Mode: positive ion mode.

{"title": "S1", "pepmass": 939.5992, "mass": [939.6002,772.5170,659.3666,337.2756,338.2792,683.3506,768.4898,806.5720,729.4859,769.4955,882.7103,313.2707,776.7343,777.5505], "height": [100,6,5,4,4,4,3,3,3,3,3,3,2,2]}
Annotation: Tentative composition C51H88O13P+. Observed at 594 s.

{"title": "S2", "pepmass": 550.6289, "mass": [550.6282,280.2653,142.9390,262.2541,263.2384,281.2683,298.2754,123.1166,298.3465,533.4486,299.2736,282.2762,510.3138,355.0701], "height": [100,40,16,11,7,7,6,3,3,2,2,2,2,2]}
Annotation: Tentative composition C38H80N+. Observed at 561 s.

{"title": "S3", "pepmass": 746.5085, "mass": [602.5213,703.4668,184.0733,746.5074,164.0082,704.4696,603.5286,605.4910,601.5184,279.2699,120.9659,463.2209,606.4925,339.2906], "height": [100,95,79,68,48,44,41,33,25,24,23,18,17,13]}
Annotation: Tentative composition C41H74NNaO7P+. Class: Glycerophospholipids. Observed at 583 s.
Assigned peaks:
164.0082 C2H8NNaO4P+
279.2699 C19H35O+
339.2906 C21H39O3+
463.2209 C23H37NaO6P+
606.4925 C40H64NO3+
703.4668 C39H69NaO7P+
746.5074 precursor

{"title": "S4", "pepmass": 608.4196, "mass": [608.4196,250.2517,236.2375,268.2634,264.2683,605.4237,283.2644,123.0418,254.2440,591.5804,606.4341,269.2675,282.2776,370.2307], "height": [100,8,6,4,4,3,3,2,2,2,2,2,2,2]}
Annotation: Tentative composition C36H60NNaO3P+. Another ion of the same compound would help confirm this. Observed at 628 s.

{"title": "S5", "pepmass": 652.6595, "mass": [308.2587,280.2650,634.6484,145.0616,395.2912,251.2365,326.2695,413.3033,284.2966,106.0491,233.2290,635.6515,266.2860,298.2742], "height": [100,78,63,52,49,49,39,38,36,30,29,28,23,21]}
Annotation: The ion is C42H86NO3+. Observed at 605 s.

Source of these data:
Organism or sample type: Homo sapiens
Instrument: maXis
Treatment: after tooth brushing
Extract: methanol
Material: saliva
Time: time point 2
Dataset: SEED - Saliva Metabolomics
Tags: SEED, Saliva
